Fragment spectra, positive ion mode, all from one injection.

add_spectrum(spectrumId="S1", precMz=166.0863, precursorCharge="1+", data=[(166.0884, 4), (143.9971, 3), (142.9672, 12), (139.9825, 3), (138.0569, 9), (131.0495, 4), (121.0843, 11), (120.9809, 8), (120.0809, 100, "C8H10N+ phenylalanine immonium"), (116.9677, 4), (107.0490, 3), (105.9630, 5), (103.0544, 3), (102.9703, 14), (84.9598, 51), (84.0809, 4), (74.0239, 3), (67.0545, 4, "C5H7+")])
Call: [M+H]+ of C9H11NO2, probably Phenylalanine, NC(Cc1ccccc1)C(=O)O. Estimated probability 0.81. RT 1.4 min.
Candidates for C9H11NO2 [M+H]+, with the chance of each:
- Phenylalanine, NC(Cc1ccccc1)C(=O)O (0.81)
- other (0.19)

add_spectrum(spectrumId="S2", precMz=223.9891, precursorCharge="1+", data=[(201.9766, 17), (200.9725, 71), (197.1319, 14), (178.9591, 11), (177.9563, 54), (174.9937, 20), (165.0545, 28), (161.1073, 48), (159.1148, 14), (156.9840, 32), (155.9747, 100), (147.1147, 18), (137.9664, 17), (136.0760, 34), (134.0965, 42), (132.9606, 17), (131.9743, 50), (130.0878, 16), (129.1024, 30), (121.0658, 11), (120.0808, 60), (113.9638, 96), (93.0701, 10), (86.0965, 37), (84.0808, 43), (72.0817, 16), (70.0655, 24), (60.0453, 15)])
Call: Reads as inorganic or metal-containing ion. Estimated probability 0.80. RT 1.5 min.

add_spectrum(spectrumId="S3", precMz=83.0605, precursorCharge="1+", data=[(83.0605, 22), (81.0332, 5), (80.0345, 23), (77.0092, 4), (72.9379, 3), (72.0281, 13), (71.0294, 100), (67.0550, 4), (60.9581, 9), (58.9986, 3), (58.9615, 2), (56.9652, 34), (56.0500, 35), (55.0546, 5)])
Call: Best ion formula, uncertain: C4H7N2+. The call may need more than this one scan. Much of the strong signal is not assigned to this ion. RT 1.5 min.

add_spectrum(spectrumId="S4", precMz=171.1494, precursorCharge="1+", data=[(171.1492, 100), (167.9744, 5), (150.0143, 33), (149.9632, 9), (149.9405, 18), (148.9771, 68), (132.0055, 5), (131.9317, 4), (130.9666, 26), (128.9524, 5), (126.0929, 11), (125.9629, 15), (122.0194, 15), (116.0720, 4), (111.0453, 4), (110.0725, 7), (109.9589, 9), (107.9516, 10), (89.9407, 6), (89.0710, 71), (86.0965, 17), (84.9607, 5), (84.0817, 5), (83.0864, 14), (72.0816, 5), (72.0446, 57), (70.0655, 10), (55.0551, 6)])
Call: [M+H]+ of C9H18N2O; a weak lead is 3-Cyclohexyl-1,1-dimethylurea, CN(C)C(=O)NC1CCCCC1 or something close to it. RT 1.5 min.

add_spectrum(spectrumId="S5", precMz=295.1645, precursorCharge="1+", data=[(295.1645, 4, "precursor"), (223.1079, 3), (182.0813, 12, "C9H12NO3+"), (167.0904, 2), (166.0863, 10, "C9H12NO2+"), (165.0547, 5, "C9H9O3+"), (137.0793, 3), (136.0759, 30, "C8H10NO+"), (129.1039, 4), (121.0842, 2), (120.0809, 14, "C8H10N+"), (101.0711, 3), (87.0998, 7), (86.0965, 100, "C5H12N+"), (84.0809, 5, "C5H10N+"), (84.0445, 2), (72.0810, 4, "C4H10N+"), (70.0654, 5, "C4H8N+")])
Call: [M+H]+ of C15H22N2O4; probably H-Leu-Tyr-OH, CC(C)CC(N)C(=O)NC(Cc1ccc(O)cc1)C(=O)O or a near isomer. Class: Carboxylic acids and derivatives. Estimated probability 0.84. RT 1.5 min.
Candidates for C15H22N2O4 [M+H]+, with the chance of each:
- Ile-Tyr, CCC(C)C(N)C(=O)NC(Cc1ccc(O)cc1)C(=O)O (0.27)
- H-Leu-Tyr-OH, CC(C)CC(N)C(=O)NC(Cc1ccc(O)cc1)C(=O)O (0.11)
- other (0.62)

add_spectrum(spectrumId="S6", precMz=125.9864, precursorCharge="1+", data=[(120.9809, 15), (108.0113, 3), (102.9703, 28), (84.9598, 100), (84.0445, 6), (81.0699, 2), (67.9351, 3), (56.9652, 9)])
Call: Likely calcium adduct ion: CaC3H4NO2+. Estimated probability 0.65. RT 1.5 min.

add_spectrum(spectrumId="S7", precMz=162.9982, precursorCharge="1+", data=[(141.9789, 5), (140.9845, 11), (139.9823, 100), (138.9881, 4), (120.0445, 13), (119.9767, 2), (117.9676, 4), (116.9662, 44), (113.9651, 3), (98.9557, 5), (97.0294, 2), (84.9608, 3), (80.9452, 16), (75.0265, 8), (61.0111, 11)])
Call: Reads as inorganic or metal-containing ion. Estimated probability 0.80. RT 1.5 min.

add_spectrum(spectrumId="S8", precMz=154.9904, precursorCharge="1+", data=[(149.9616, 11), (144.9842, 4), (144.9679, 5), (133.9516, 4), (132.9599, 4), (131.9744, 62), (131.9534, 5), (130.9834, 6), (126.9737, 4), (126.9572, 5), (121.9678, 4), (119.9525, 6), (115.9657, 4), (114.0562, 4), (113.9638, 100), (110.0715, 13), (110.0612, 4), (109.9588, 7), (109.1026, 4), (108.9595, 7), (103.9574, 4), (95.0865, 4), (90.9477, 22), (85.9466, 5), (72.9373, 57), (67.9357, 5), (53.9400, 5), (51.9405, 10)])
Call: Reads as inorganic or metal-containing ion. Estimated probability 0.80. RT 1.5 min.

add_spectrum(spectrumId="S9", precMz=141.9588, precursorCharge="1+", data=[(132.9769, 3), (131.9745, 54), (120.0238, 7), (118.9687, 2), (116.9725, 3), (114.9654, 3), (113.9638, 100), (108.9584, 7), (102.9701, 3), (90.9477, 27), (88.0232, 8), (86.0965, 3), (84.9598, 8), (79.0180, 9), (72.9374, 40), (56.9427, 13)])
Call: Reads as inorganic or metal-containing ion. Estimated probability 0.80. RT 1.6 min.

add_spectrum(spectrumId="S10", precMz=360.2131, precursorCharge="1+", data=[(343.1866, 3), (341.2245, 3), (325.1755, 5, "C16H25N2O5+"), (307.1647, 8, "C16H23N2O4+"), (247.1287, 5, "C10H19N2O5+"), (227.1754, 13, "C12H23N2O2+"), (200.1874, 5), (200.1315, 14, "C13H16N2+•"), (199.1808, 34, "C11H23N2O+"), (197.1288, 4), (196.1447, 5, "C10H18N3O+"), (164.1096, 3), (143.1198, 2), (136.0759, 6, "C8H10NO+"), (129.1040, 6), (129.0661, 3), (120.0825, 2), (118.0863, 7, "C5H12NO2+"), (116.0707, 4, "C5H10NO2+"), (110.0713, 5, "C5H8N3+"), (102.0560, 3), (87.1007, 7), (86.0965, 100, "C5H12N+"), (84.0817, 4), (84.0454, 5, "C4H6NO+"), (74.0602, 4, "C3H8NO+"), (72.0810, 12, "C4H10N+"), (70.0654, 11, "C4H8N+")])
Call: [M+H]+ of C16H29N3O6; a weak lead is Leu-Leu-Asp, CC(C)CC(N)C(=O)NC(CC(C)C)C(=O)NC(CC(=O)O)C(=O)O or something close to it. Estimated probability 0.51. RT 1.6 min.
Candidates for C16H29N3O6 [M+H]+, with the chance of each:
- Leu-Leu-Asp, CC(C)CC(N)C(=O)NC(CC(C)C)C(=O)NC(CC(=O)O)C(=O)O (0.30)
- Leu-Ile-Asp, CCC(C)C(NC(=O)C(N)CC(C)C)C(=O)NC(CC(=O)O)C(=O)O (0.07)
- Ile-Leu-Asp, CCC(C)C(N)C(=O)NC(CC(C)C)C(=O)NC(CC(=O)O)C(=O)O (0.05)
- Ile-Ile-Asp, CCC(C)C(N)C(=O)NC(C(=O)NC(CC(=O)O)C(=O)O)C(C)CC (0.05)
- other (0.53)

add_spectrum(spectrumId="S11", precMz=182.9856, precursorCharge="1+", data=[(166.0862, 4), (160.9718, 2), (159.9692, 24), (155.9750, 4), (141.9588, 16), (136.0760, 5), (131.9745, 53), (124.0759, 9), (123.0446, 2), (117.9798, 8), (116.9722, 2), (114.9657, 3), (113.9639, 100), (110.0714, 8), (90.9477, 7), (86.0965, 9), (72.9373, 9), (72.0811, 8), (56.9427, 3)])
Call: Reads as inorganic or metal-containing ion. Estimated probability 0.80. RT 1.6 min.

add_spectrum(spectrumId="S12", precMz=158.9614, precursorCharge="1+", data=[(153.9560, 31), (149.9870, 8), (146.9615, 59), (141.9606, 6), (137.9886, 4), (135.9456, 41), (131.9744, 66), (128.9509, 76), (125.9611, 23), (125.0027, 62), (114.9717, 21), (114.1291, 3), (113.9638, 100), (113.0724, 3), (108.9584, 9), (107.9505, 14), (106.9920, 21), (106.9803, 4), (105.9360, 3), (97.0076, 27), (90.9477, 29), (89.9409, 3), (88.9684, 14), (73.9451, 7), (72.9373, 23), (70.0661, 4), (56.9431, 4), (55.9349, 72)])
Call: Reads as inorganic or metal-containing ion. Estimated probability 0.80. RT 1.6 min.

add_spectrum(spectrumId="S13", precMz=447.2479, precursorCharge="1+", data=[(316.1509, 7, "C13H22N3O6+"), (243.1380, 7, "C16H19O2+"), (233.1168, 6, "C14H17O3+"), (229.1217, 16, "C15H17O2+"), (219.1340, 21, "C9H19N2O4+"), (217.0848, 7), (215.1395, 10, "C10H19N2O3+"), (214.1220, 5, "C14H16NO+"), (201.1236, 22, "C9H17N2O3+"), (197.1315, 6, "C15H17+"), (187.1081, 17, "C8H15N2O3+"), (187.0736, 6), (183.1128, 10, "C9H15N2O2+"), (173.1285, 9, "C8H17N2O2+"), (173.0921, 8, "C7H13N2O3+"), (159.0785, 6), (136.0773, 6), (129.1039, 5), (120.0822, 6), (118.0866, 7, "C5H12NO2+"), (116.0720, 9), (104.0540, 8), (102.0551, 9, "C4H8NO2+"), (86.0965, 100, "C5H12N+"), (84.0453, 6, "C4H6NO+"), (74.0602, 15, "C3H8NO+"), (72.0810, 70, "C4H10N+"), (70.0654, 28, "C4H8N+")])
Call: Best ion formula, uncertain: C19H35N4O8+. This scan alone may not settle the call. Estimated probability 0.74. RT 1.7 min.

add_spectrum(spectrumId="S14", precMz=460.2377, precursorCharge="1+", data=[(330.1347, 4), (261.1487, 3), (243.1377, 37, "C16H19O2+"), (242.1497, 20, "C11H20N3O3+"), (233.1527, 3), (229.1544, 6, "C11H21N2O3+"), (229.1183, 9, "C10H17N2O4+"), (225.1231, 6, "C11H17N2O3+"), (219.1343, 16, "C9H19N2O4+"), (215.1390, 21, "C10H19N2O3+"), (201.1239, 12, "C9H17N2O3+"), (201.0874, 16, "C8H13N2O4+"), (197.1289, 8, "C10H17N2O2+"), (187.1472, 5, "C14H19+"), (183.1156, 4, "C14H15+"), (173.0923, 10, "C7H13N2O3+"), (155.0816, 4, "C7H11N2O2+"), (132.1021, 6, "C6H14NO2+"), (131.1180, 12, "C6H15N2O+"), (129.1023, 5, "C6H13N2O+"), (120.0656, 8, "C4H10NO3+"), (102.0550, 13, "C4H8NO2+"), (87.1007, 5), (86.0965, 100, "C5H12N+"), (84.0454, 7, "C4H6NO+"), (74.0610, 4), (72.0810, 48, "C4H10N+"), (70.0654, 14, "C4H8N+")])
Call: Ion C19H34N5O8+, likely [M+H]+ of C19H33N5O8; structure open. Estimated probability 0.83. RT 1.7 min.

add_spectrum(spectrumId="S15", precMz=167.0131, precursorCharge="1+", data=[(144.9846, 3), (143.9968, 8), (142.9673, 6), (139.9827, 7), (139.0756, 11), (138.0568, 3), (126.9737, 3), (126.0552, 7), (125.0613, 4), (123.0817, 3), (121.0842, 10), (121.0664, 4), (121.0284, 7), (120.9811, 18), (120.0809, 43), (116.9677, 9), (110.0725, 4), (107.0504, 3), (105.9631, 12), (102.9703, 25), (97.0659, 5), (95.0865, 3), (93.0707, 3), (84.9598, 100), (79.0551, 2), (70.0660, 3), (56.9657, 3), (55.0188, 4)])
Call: Likely calcium adduct ion: CaC5H7N2O2+. This scan alone may not settle the call. Estimated probability 0.84. RT 1.7 min.

add_spectrum(spectrumId="S16", precMz=148.0607, precursorCharge="1+", data=[(148.0603, 7, "precursor"), (133.0333, 4), (130.9665, 7), (130.0865, 9), (130.0500, 30, "C5H8NO3+"), (126.9722, 7), (125.9611, 8), (124.9692, 5), (124.0163, 5), (123.9645, 53), (122.0195, 10), (121.9663, 18), (121.0649, 6), (121.0286, 8), (116.9676, 6), (107.9516, 5), (105.9630, 41), (105.9554, 6), (104.0539, 6), (102.0550, 37, "C4H8NO2+"), (88.0393, 7, "C3H6NO2+"), (85.0484, 5), (84.0809, 26), (84.0445, 100, "C4H6NO+"), (73.0650, 14, "C4H9O+"), (64.9276, 8), (59.0496, 6, "C3H7O+"), (56.0499, 8, "C3H6N+")])
Call: [M+H]+ of C5H9NO4, probably glutamic acid, NC(CCC(=O)O)C(=O)O. Class: Carboxylic acids and derivatives. Estimated probability 0.83. RT 1.7 min.
Candidates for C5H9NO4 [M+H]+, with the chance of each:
- glutamic acid, NC(CCC(=O)O)C(=O)O (0.83)
- other (0.17)

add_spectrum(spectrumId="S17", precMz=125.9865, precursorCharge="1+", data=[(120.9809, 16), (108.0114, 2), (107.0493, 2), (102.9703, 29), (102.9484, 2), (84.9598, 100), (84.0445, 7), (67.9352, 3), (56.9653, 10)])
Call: Likely calcium adduct ion: CaC3H4NO2+. Estimated probability 0.65. RT 1.7 min.

add_spectrum(spectrumId="S18", precMz=302.2068, precursorCharge="1+", data=[(263.1382, 4), (186.1324, 3), (185.1286, 27, "C9H17N2O2+"), (158.1373, 10), (157.1335, 100, "C8H17N2O+"), (129.1023, 4, "C6H13N2O+"), (120.0809, 3), (118.0863, 5, "C5H12NO2+"), (116.0705, 3), (87.0998, 5), (86.0965, 89, "C5H12N+"), (84.0809, 4), (84.0445, 6, "C4H6NO+"), (74.0602, 9, "C3H8NO+"), (72.0810, 10, "C4H10N+"), (70.0654, 12, "C4H8N+"), (56.0499, 4)])
Call: [M+H]+ of C14H27N3O4; a weak lead is Ala-Ile-Val, CCC(C)C(NC(=O)C(C)N)C(=O)NC(C(=O)O)C(C)C or something close to it. Estimated probability 0.57. RT 1.7 min.
Candidates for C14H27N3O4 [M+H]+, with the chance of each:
- Ala-Ile-Val, CCC(C)C(NC(=O)C(C)N)C(=O)NC(C(=O)O)C(C)C (0.57)
- Ala-Leu-Val, CC(C)CC(NC(=O)C(C)N)C(=O)NC(C(=O)O)C(C)C (0.06)
- other (0.37)

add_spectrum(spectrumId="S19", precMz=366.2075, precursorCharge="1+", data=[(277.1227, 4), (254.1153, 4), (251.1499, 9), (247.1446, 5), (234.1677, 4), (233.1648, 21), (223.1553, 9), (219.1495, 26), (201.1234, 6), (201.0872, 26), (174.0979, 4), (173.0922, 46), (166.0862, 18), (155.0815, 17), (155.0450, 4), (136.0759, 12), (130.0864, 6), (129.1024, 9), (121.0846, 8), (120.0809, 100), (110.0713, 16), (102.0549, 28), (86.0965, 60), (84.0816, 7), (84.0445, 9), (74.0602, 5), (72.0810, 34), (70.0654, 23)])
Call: By mass alone: 120.0809 C8H10N+, 102.0549 C4H8NO2+, 86.0965 C5H12N+, 84.0816 C5H10N+, 84.0445 C4H6NO+, 74.0602 C3H8NO+, 72.0810 C4H10N+, 70.0654 C4H8N+. Commonly read as 120.0809 (phenylalanine immonium), 86.0965 (leucine or isoleucine immonium), 70.0654 (proline immonium), though other structures fit. RT 1.8 min.

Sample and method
Organism: Mus musculus
Mass spectrometer: Q-Exactive
Preparation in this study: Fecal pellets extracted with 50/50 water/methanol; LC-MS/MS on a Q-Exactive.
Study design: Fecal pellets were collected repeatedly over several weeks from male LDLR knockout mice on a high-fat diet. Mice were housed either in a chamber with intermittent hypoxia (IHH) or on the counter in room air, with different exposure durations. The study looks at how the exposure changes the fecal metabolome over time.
Material: feces
Medium: high-fat diet
Latitude and longitude as deposited: 32.84 N, 117.26 W
Genotype: LDLR knockout
Extract: 50/50 water/methanol
Cage: 5
Time: collection 8
Dose: 6 weeks
Setting: In chamber
Treatment: intermittent hypoxia (IHH)
Dataset: Mouse Fecal Metabolites
